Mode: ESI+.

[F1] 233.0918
very strong [60-100%]: 204.066 [C11H10NO3+ (CH3N lost)]; 233.092 [precursor]
strong [25-60%]: 116.071; 126.055 [C6H8NO2+]; 159.029; 160.075 [C10H10NO+ (C2H3NO2 lost)]
medium [5-25%]: 90.055 [C3H8NO2+]; 101.060 [C5H9O2+]; 144.065 [C6H10NO3+ (C6H3N lost)]; 174.076
Best ion formula, uncertain: C12H13N2O3+. tR 7.2 min.

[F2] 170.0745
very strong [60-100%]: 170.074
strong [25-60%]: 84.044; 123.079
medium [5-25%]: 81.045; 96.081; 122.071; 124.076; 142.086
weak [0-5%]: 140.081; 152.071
Best ion formula, uncertain: C7H12N3S+. This spectrum alone may not be enough to confirm it. tR 7.2 min.

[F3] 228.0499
very strong [60-100%]: 139.039 [C7H7O3+ (C2H3NO3 lost)]; 182.118
strong [25-60%]: 154.050 [C7H8NO3+ (C2H2O3 lost)]; 211.144; 228.051 [precursor]
medium [5-25%]: 86.096; 138.055 [C7H8NO2+ (C2H2O4 lost)]; 164.107; 182.045 [C8H8NO4+ (CH2O2 lost)]; 210.110
Best ion formula, uncertain: C9H10NO6+. tR 7.2 min.

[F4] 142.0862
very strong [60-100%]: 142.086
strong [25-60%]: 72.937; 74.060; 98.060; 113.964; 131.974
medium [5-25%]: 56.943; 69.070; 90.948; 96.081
Ion formula C7H12NO2+; adduct and structure open. tR 7.2 min.

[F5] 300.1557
very strong [60-100%]: 116.071 [C5H10NO2+]; 199.108 [C9H15N2O3+]
strong [25-60%]: 141.066 [C6H9N2O2+]; 173.092 [C7H13N2O3+]; 185.092 [C8H13N2O3+]
medium [5-25%]: 70.065 [C4H8N+]; 84.044 [C4H6NO+]; 113.071 [C5H9N2O+]; 157.097 [C7H13N2O2+]; 256.129 [C11H18N3O4+ (C2H4O lost)]
Likely formula C13H21N3O5 ([M+H]+, ion C13H22N3O5+). Class: Carboxylic acids and derivatives. tR 7.2 min.
Chance of each structure: Thr-Thr-Pro, CC(O)C(N)C(=O)NC(C(=O)N1CCCC1C(=O)O)C(C)O as [M+H-H2O]+ (0.15) | CC=C(N)C(=O)NC(C(=O)N1CCCC1C(=O)O)C(C)O as [M+H]+ (in silico) (0.04) | not listed (0.81)

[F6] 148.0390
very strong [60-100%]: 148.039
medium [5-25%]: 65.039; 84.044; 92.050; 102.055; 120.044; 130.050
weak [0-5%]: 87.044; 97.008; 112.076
Ion formula C8H6NO2+; adduct and structure open. tR 7.2 min.

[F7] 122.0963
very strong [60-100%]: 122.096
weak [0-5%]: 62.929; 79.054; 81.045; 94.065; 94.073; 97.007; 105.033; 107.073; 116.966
Likely formula C8H11N ([M+H]+, ion C8H12N+). tR 7.2 min.

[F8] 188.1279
very strong [60-100%]: 142.123 [C8H16NO+ (CH2O2 lost)]
medium [5-25%]: 74.060 [C3H8NO+]; 170.081; 188.128 [precursor]
weak [0-5%]: 69.070; 142.086
[M+H]+ of C9H17NO3; probably 4-methyl-2-(2-oxopropylamino)pentanoic acid, CC(=O)CNC(CC(C)C)C(=O)O or a near isomer. Class: Carboxylic acids and derivatives. tR 7.2 min.
Chance of each structure for C9H17NO3 [M+H]+: 4-methyl-2-(2-oxopropylamino)pentanoic acid, CC(=O)CNC(CC(C)C)C(=O)O (0.73) | CC(C)CC(NC(C)C=O)C(=O)O (0.06) | not listed (0.21)

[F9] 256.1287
very strong [60-100%]: 256.130 [precursor]
strong [25-60%]: 111.055 [C5H7N2O+]
medium [5-25%]: 146.092 [C5H12N3O2+]; 164.070 [C9H10NO2+ (C2H8N2O2 lost)]; 192.065 [C10H10NO3+ (CH8N2O lost)]; 196.099; 196.114; 238.075; 238.121
weak [0-5%]: 182.081 [C9H12NO3+ (C2H6N2O lost)]
Likely formula C11H17N3O4 ([M+H]+, ion C11H18N3O4+). tR 7.2 min.

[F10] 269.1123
very strong [60-100%]: 153.041; 211.108 [C10H15N2O3+ (C2H2O2 lost)]; 269.113 [precursor]
medium [5-25%]: 99.044 [C5H7O2+]; 117.055 [C5H9O3+]; 197.092 [C9H13N2O3+ (C3H4O2 lost)]
weak [0-5%]: 114.055; 182.081; 183.113; 223.108 [C11H15N2O3+ (CH2O2 lost)]
Best ion formula, uncertain: C12H17N2O5+. This scan alone may not settle the call. tR 7.2 min.
Chance of each structure for C12H16N2O5 [M+H]+: Cc1cc(=O)c(O)c(CNC(=O)CCC(=O)O)n1C (0.20) | Cc1ncc(CO)c(CNC(=O)CCC(=O)O)c1O (in silico) (0.07) | not listed (0.73)

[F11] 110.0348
very strong [60-100%]: 110.035 [precursor]
medium [5-25%]: 55.029 [C2H3N2+ (C2HNO lost)]; 82.040 [C3H4N3+ (CO lost)]; 82.065
weak [0-5%]: 65.039; 68.050; 83.024 [C3H3N2O+ (HCN lost)]; 92.049; 100.024; 105.003
Likely formula C4H3N3O ([M+H]+, ion C4H4N3O+). This scan alone may not settle the call. tR 7.2 min.

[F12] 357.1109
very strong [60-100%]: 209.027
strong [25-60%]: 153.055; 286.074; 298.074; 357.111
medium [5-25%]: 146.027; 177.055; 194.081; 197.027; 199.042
Reads as calcium adduct ion (CaC9H25N4O6S+). tR 7.2 min.

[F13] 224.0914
very strong [60-100%]: 224.092 [precursor]
strong [25-60%]: 178.086 [C10H12NO2+ (CH2O2 lost)]
medium [5-25%]: 183.051; 196.097 [C10H14NO3+ (CO lost)]; 206.079; 206.129
weak [0-5%]: 101.060 [C5H9O2+]; 124.076 [C7H10NO+]; 156.997; 199.044
Likely formula C11H13NO4 ([M+H]+, ion C11H14NO4+). tR 7.2 min.
Chance of each structure for C11H13NO4 [M+H]+: CC1(C(=O)O)NCCc2cc(O)c(O)cc21 (0.17) | CN1CC(O)c2cc(O)ccc2C1C(=O)O (0.04) | not listed (0.79)

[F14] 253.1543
very strong [60-100%]: 253.155 [precursor]
medium [5-25%]: 85.065 [C5H9O+]; 101.060 [C5H9O2+]; 123.092 [C7H11N2+]; 137.046; 153.066 [C7H9N2O2+]; 153.102 [C8H13N2O+]; 193.109
weak [0-5%]: 122.071; 235.106
Best ion formula, uncertain: C13H21N2O3+. This scan alone may not settle the call. tR 7.2 min.

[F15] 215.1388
very strong [60-100%]: 215.139 [precursor]
strong [25-60%]: 70.065 [C4H8N+]
medium [5-25%]: 72.081 [C4H10N+]; 84.081 [C5H10N+]; 118.086 [C5H12NO2+ (C5H7NO lost)]; 155.070 [C8H11O3+ (C2H8N2 lost)]; 169.134 [C9H17N2O+ (CH2O2 lost)]
weak [0-5%]: 74.096 [C4H12N+]; 86.060 [C4H8NO+]; 197.111
[M+H]+ of C10H18N2O3; a weak lead is H-Pro-Val-OH, CC(C)C(NC(=O)C1CCCN1)C(=O)O or something close to it. Class: Carboxylic acids and derivatives. tR 7.3 min.
Chance of each structure for C10H18N2O3 [M+H]+: H-Pro-Val-OH, CC(C)C(NC(=O)C1CCCN1)C(=O)O (0.52) | not listed (0.48)

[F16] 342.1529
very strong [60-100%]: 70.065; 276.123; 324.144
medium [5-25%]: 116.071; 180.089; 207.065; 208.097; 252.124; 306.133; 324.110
Losses from the precursor: H2O to 324.144, 2 H2O to 306.133. By mass alone: 116.071 C5H10NO2+, 70.065 C4H8N+. Often a marker: 70.065 (proline immonium); isomers are possible. tR 7.3 min.

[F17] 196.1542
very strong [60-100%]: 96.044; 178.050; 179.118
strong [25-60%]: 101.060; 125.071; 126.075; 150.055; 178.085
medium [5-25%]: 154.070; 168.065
Unknown. tR 7.3 min.

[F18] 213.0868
very strong [60-100%]: 195.076 [C9H11N2O3+ (H2O lost)]
medium [5-25%]: 125.071 [C6H9N2O+ (C3H4O3 lost)]; 153.066 [C7H9N2O2+ (C2H4O2 lost)]; 213.087 [precursor]
weak [0-5%]: 70.065; 195.112
[M+H]+ of C9H12N2O4; a weak lead is O=C(O)CC1NC(=O)C2CCCN2C1=O or something close to it. Class: Carboxylic acids and derivatives. tR 7.3 min.
Chance of each structure for C9H12N2O4 [M+H]+: O=C(O)CC1NC(=O)C2CCCN2C1=O (0.57) | not listed (0.43)

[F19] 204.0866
very strong [60-100%]: 130.050 [C5H8NO3+ (C3H6O2 lost)]; 158.118
strong [25-60%]: 144.102; 148.060 [C5H10NO4+ (C3H4O lost)]
medium [5-25%]: 84.044 [C4H6NO+]; 86.060 [C4H8NO+]; 88.039 [C3H6NO2+]; 102.055 [C4H8NO2+]; 140.071 [C7H10NO2+ (CH2O2 + H2O lost)]; 186.076 [C8H12NO4+ (H2O lost)]
Ion formula C8H14NO5+; adduct and structure open. Class: Carboxylic acids and derivatives. tR 7.3 min.

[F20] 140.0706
very strong [60-100%]: 140.071 [precursor]
strong [25-60%]: 86.060 [C4H8NO+ (C3H2O lost)]; 116.966
medium [5-25%]: 55.018 [C3H3O+ (C4H7NO lost)]; 94.065 [C6H8N+ (CH2O2 lost)]; 98.060 [C5H8NO+ (C2H2O lost)]; 112.039 [C5H6NO2+ (C2H4 lost)]; 112.076 [C6H10NO+ (CO lost)]; 116.972; 122.060 [C7H8NO+ (H2O lost)]
Ion formula C7H10NO2+; adduct and structure open. tR 7.3 min.

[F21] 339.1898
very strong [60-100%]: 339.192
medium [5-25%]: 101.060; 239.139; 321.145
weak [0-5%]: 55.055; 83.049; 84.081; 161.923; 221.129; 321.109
By mass alone: 101.060 C5H9O2+, 84.081 C5H10N+, 83.049 C5H7O+, 55.055 C4H7+. tR 7.3 min.

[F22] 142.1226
very strong [60-100%]: 86.060 [C4H8NO+ (C4H8 lost)]; 142.123 [precursor]
strong [25-60%]: 100.076 [C5H10NO+ (C3H6 lost)]
medium [5-25%]: 58.065 [C3H8N+ (C5H8O lost)]; 68.050 [C4H6N+ (C4H10O lost)]; 72.081 [C4H10N+ (C4H6O lost)]; 82.065 [C5H8N+ (C3H8O lost)]; 113.964; 124.112 [C8H14N+ (H2O lost)]; 131.974
Ion formula C8H16NO+; adduct and structure open. This scan alone may not settle the call. tR 7.3 min.

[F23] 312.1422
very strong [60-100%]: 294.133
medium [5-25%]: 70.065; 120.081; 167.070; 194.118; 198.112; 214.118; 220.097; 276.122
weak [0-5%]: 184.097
Losses from the precursor: 2 H2O to 276.122. By mass alone: 120.081 C8H10N+, 70.065 C4H8N+. tR 7.4 min.

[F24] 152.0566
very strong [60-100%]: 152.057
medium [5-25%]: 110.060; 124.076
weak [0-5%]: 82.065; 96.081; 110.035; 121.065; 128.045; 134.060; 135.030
Ion formula C5H6N5O+; adduct and structure open. tR 7.4 min.

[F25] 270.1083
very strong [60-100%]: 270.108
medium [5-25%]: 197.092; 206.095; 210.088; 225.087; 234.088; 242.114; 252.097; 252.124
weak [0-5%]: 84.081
Likely formula C11H15N3O5 ([M+H]+, ion C11H16N3O5+). tR 7.4 min.

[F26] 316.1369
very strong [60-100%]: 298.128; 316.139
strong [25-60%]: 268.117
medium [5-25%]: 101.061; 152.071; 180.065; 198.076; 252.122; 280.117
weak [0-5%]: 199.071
Losses from the precursor: 2 H2O to 280.117, CH2O2 + H2O to 252.122. By mass alone: 152.071 C8H10NO2+. tR 7.4 min.

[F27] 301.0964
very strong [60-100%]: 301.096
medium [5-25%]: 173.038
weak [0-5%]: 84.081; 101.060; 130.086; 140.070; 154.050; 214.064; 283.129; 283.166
Ranked ion formulas (unconfirmed): C11H17N4O4S+ 0.70. The first would be C11H16N4O4S as [M+H]+. If C11H17N4O4S+: fragments: 214.064 C8H12N3O2S+, 173.038 C6H9N2O2S+, 154.050 C7H8NO3+, 140.070 C7H10NO2+, 130.086 C6H12NO2+, 101.060 C5H9O2+, 84.081 C5H10N+. tR 7.4 min.

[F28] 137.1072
very strong [60-100%]: 137.107 [precursor]
strong [25-60%]: 119.024
medium [5-25%]: 81.070 [C6H9+ (C2H4N2 lost)]; 95.085 [C7H11+ (CH2N2 lost)]
weak [0-5%]: 67.054 [C5H7+ (C3H6N2 lost)]; 79.054 [C6H7+ (C2H6N2 lost)]; 91.054 [C7H7+ (CH6N2 lost)]; 93.070 [C7H9+ (CH4N2 lost)]; 108.068; 109.065
Ion formula C8H13N2+; adduct and structure open. tR 7.4 min.

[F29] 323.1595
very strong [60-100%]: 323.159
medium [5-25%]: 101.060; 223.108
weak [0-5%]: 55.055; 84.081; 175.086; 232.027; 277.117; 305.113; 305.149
Losses from the precursor: H2O to 305.149. Ranked ion formulas (unconfirmed): C16H23N2O5+ 0.91. The first would be C16H22N2O5 as [M+H]+. If C16H23N2O5+: main product ions: 305.149 C16H21N2O4+, 223.108 C11H15N2O3+, 175.086 C10H11N2O+, 101.060 C5H9O2+, 84.081 C5H10N+, 55.055 C4H7+. tR 7.4 min.

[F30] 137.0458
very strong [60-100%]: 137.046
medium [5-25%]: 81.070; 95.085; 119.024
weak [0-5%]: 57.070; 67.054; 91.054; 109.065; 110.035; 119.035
Likely formula C5H4N4O ([M+H]+, ion C5H5N4O+). tR 7.4 min.

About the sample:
Organism: Homo sapiens
Treatment: vegan diet
Material: stool
Method: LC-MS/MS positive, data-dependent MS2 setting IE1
Extract: lyophilized
Dataset: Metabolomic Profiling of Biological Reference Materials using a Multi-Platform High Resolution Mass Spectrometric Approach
